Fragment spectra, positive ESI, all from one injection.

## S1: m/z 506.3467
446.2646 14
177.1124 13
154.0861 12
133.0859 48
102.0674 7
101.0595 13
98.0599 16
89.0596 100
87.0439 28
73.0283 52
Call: Fragments with one fitting formula: 154.0861 C8H12NO2+, 101.0595 C5H9O2+, 98.0599 C5H8NO+, 89.0596 C4H9O2+, 87.0439 C4H7O2+, 73.0283 C3H5O2+. Ranked ion formulas (unconfirmed): C29H48NO6+ (87% of fragment height). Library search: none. Retention 501 s.

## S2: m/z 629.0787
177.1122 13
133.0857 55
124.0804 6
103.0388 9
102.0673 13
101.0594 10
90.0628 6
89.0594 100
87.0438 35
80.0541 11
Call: Ranked ion formulas (unconfirmed): C28H21O17+ (73% of fragment height). The first would be C28H20O17 as [M+H]+. Under C28H21O17+: assigned ions: 103.0388 C4H7O3+, 101.0594 C5H9O2+, 89.0594 C4H9O2+, 87.0438 C4H7O2+. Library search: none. Retention 501 s.

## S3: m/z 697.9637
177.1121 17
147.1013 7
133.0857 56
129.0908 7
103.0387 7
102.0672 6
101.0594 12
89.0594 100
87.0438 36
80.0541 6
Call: Fragments with one fitting formula: 147.1013 C7H15O3+, 129.0908 C7H13O2+, 103.0387 C4H7O3+, 101.0594 C5H9O2+, 89.0594 C4H9O2+, 87.0438 C4H7O2+. No formula scored well. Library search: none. Retention 490 s.

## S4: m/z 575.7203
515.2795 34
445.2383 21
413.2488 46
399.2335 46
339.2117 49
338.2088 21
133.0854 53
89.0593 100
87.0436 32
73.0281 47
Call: Fragments with one fitting formula: 89.0593 C4H9O2+, 87.0436 C4H7O2+, 73.0281 C3H5O2+. No formula scored well. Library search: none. Retention 479 s.

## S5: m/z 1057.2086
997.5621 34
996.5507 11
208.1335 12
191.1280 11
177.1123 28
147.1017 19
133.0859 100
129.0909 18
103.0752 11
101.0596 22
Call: Fragments with one fitting formula: 147.1017 C7H15O3+, 129.0909 C7H13O2+, 103.0752 C5H11O2+, 101.0596 C5H9O2+. No formula scored well. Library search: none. Retention 554 s.

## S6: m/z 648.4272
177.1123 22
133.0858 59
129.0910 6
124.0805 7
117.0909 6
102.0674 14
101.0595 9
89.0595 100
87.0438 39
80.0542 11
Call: Best ion formula, uncertain: C30H63O14+. What was isolated is the M+1 isotope of that ion. Retention 496 s.

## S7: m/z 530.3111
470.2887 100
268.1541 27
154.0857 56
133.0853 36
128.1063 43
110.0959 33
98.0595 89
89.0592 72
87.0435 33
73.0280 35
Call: Best ion formula, uncertain: C30H44NO7+. Retention 578 s.
Peaks: 470.2887: C28H40NO5+ loss of C2H4O2; 268.1541: C14H22NO4+; 154.0857: C8H12NO2+; 128.1063: C7H14NO+; 110.0959: C7H12N+; 98.0595: C5H8NO+; 87.0435: C4H7O2+; 73.0280: C3H5O2+

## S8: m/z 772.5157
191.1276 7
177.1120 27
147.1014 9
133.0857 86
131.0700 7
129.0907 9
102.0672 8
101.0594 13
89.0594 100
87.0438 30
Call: Fragments with one fitting formula: 147.1014 C7H15O3+, 131.0700 C6H11O3+, 129.0907 C7H13O2+, 101.0594 C5H9O2+, 89.0594 C4H9O2+, 87.0438 C4H7O2+. No formula scored well. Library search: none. Retention 498 s.

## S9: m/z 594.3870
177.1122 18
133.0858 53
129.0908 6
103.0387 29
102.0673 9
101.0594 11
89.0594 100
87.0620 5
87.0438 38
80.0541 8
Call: Fragments with one fitting formula: 129.0908 C7H13O2+, 103.0387 C4H7O3+, 101.0594 C5H9O2+, 89.0594 C4H9O2+, 87.0438 C4H7O2+. No formula scored well. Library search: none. Retention 487 s.

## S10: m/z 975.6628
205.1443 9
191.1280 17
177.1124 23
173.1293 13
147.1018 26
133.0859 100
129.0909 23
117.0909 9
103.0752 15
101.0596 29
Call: Fragments with one fitting formula: 147.1018 C7H15O3+, 129.0909 C7H13O2+, 117.0909 C6H13O2+, 103.0752 C5H11O2+, 101.0596 C5H9O2+. No formula scored well. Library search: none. Retention 569 s.

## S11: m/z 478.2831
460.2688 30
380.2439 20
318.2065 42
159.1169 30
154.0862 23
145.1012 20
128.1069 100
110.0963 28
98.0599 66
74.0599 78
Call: Fragments with one fitting formula: 159.1169 C12H15+, 154.0862 C8H12NO2+, 145.1012 C11H13+, 128.1069 C7H14NO+, 110.0963 C7H12N+, 98.0599 C5H8NO+, 74.0599 C3H8NO+. No formula scored well. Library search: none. Retention 502 s.

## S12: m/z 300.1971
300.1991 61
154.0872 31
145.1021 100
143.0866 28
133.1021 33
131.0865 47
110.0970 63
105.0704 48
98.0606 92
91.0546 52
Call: Fragments with one fitting formula: 91.0546 C7H7+. No formula scored well. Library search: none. Retention 503 s.

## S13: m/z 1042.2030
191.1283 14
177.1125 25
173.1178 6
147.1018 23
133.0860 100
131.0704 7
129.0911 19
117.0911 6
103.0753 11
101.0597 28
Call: Fragments with one fitting formula: 147.1018 C7H15O3+, 131.0704 C6H11O3+, 129.0911 C7H13O2+, 117.0911 C6H13O2+, 103.0753 C5H11O2+, 101.0597 C5H9O2+. No formula scored well. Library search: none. Retention 564 s.

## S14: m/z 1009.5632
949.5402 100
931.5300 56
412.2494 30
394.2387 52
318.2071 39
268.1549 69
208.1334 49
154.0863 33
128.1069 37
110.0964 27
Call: Neutral losses: C2H4O2 to 949.5402. Fragments with one fitting formula: 154.0863 C8H12NO2+, 128.1069 C7H14NO+, 110.0964 C7H12N+. No formula scored well. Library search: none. Retention 578 s.

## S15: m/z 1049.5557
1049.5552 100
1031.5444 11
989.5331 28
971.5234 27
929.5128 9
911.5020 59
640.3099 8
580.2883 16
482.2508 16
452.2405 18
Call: Neutral losses: H2O to 1031.5444, C2H4O2 to 989.5331. No formula scored well. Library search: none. Retention 579 s.

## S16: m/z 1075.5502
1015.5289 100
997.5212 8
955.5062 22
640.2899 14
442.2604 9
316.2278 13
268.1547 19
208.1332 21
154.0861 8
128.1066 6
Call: Neutral losses: C2H4O2 to 1015.5289. Fragments with one fitting formula: 154.0861 C8H12NO2+, 128.1066 C7H14NO+. No formula scored well. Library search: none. Retention 572 s.

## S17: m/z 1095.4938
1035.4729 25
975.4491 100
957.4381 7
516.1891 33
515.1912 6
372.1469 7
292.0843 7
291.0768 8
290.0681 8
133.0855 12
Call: Neutral losses: C2H4O2 to 1035.4729. No formula scored well. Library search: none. Retention 571 s.

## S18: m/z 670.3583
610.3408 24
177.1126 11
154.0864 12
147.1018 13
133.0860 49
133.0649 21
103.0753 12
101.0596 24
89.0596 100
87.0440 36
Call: Fragments with one fitting formula: 154.0864 C8H12NO2+, 147.1018 C7H15O3+, 103.0753 C5H11O2+, 101.0596 C5H9O2+, 89.0596 C4H9O2+, 87.0440 C4H7O2+. No formula scored well. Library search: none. Retention 576 s.

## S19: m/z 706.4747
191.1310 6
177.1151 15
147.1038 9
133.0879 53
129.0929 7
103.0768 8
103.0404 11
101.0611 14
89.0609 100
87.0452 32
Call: Best ion formula, uncertain: C36H68NO12+. This spectrum alone may not be enough to confirm it. Retention 488 s.

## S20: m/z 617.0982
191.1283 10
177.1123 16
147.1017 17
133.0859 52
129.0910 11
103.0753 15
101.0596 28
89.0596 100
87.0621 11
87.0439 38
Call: Ranked ion formulas (unconfirmed): C24H25O19+ (82% of fragment height). The first would be C24H24O19 as [M+H]+. Under C24H25O19+: assigned ions: 177.1123 C8H17O4+, 147.1017 C7H15O3+, 129.0910 C7H13O2+, 103.0753 C5H11O2+, 101.0596 C5H9O2+, 89.0596 C4H9O2+, 87.0439 C4H7O2+. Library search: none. Retention 586 s.

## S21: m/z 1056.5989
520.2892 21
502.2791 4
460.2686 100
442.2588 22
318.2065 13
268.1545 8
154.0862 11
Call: C56H86N3O16+; most likely C28H41NO8 as [2M+NH4]+. No structure assigned. Another ion of the same compound would help confirm this. Retention 504 s.
Peaks: 502.2791: C28H40NO7+; 460.2686: C26H38NO6+; 442.2588: C26H36NO5+; 318.2065: C19H28NO3+; 268.1545: C14H22NO4+; 154.0862: C8H12NO2+

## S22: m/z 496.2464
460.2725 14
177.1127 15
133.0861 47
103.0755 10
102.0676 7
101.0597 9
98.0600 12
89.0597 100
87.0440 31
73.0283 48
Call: Fragments with one fitting formula: 103.0755 C5H11O2+, 101.0597 C5H9O2+, 98.0600 C5H8NO+, 89.0597 C4H9O2+, 87.0440 C4H7O2+, 73.0283 C3H5O2+. No formula scored well. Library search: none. Retention 489 s.

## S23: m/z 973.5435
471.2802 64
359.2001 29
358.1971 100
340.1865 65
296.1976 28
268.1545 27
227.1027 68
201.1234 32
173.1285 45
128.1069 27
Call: Fragments with one fitting formula: 173.1285 C8H17N2O2+, 128.1069 C7H14NO+. No formula scored well. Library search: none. Retention 579 s.

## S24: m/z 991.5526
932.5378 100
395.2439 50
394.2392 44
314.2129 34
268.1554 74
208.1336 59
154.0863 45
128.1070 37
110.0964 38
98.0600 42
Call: Tentatively the lipid LPG 16:0 (C22H45O9P, [2M+Na]+). Another ion of the same compound would help confirm this. Retention 579 s.
Peaks: 395.2439: C17H42NaO4P2+

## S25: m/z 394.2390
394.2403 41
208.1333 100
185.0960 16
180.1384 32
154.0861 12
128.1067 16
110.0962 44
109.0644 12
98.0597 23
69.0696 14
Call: Fragments with one fitting formula: 154.0861 C8H12NO2+, 128.1067 C7H14NO+, 110.0962 C7H12N+, 109.0644 C7H9O+, 98.0597 C5H8NO+, 69.0696 C5H9+. Ranked ion formulas (unconfirmed): C25H32NO3+ (89% of fragment height). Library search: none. Retention 562 s.

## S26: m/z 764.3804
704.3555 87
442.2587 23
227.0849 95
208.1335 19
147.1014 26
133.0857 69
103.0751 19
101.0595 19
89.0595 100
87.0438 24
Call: Fragments with one fitting formula: 147.1014 C7H15O3+, 103.0751 C5H11O2+, 101.0595 C5H9O2+, 89.0595 C4H9O2+, 87.0438 C4H7O2+. No formula scored well. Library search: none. Retention 467 s.

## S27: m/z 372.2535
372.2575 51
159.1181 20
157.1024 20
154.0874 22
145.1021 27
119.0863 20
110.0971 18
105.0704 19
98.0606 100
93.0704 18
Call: No formula scored well. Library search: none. Retention 504 s.

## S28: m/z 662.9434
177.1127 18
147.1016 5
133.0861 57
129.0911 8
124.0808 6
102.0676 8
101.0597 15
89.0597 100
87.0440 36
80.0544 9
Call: Fragments with one fitting formula: 147.1016 C7H15O3+, 129.0911 C7H13O2+, 101.0597 C5H9O2+, 89.0597 C4H9O2+, 87.0440 C4H7O2+. No formula scored well. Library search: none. Retention 529 s.

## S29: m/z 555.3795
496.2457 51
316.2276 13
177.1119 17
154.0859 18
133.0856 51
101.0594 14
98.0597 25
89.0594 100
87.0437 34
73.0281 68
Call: Fragments with one fitting formula: 154.0859 C8H12NO2+, 101.0594 C5H9O2+, 98.0597 C5H8NO+, 89.0594 C4H9O2+, 87.0437 C4H7O2+, 73.0281 C3H5O2+. No formula scored well. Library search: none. Retention 509 s.

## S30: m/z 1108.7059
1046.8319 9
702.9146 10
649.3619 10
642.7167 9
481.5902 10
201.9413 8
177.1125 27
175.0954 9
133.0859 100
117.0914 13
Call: Fragments with one fitting formula: 117.0914 C6H13O2+. No formula scored well. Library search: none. Retention 502 s.

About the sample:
Organism or sample type: Burkholderia
MS platform: Orbitrap ID-X
Preparation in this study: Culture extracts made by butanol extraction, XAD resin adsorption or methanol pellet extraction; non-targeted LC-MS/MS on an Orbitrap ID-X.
This injection: method: Orbitrap ID-X LC-MS/MS; medium: M9; extract: XAD resin
Project: Non-targeted LC-MS/MS of culture extract of heterologous lasso peptide production strains
Keywords: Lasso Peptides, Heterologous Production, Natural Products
